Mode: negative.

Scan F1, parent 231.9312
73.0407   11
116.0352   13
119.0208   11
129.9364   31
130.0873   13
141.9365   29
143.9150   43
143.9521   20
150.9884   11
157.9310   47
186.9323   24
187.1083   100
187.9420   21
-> Likely inorganic or metal-containing ion. It comes off at 2.5 min. Energy setting: 30.

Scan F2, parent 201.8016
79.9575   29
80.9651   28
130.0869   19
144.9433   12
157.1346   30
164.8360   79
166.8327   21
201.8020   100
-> Likely inorganic or metal-containing ion. The spectrum may be mixed. It comes off at 2.5 min. Energy setting: 30.

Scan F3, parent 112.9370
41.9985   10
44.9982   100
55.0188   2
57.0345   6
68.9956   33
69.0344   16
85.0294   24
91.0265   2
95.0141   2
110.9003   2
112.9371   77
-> Unassigned. The spectrum may be mixed. It comes off at 2.5 min. Energy setting: 30.

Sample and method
Sample origin: Mus musculus
MS platform: Thermo Orbitrap Exploris 120
Material: ileal contents
Dose: 24 mg/kg
Extract: 80% methanol-water
Time: 8 weeks
Strain: C57BL/6J
Treatment: sodium fluoride (gavage)
Study: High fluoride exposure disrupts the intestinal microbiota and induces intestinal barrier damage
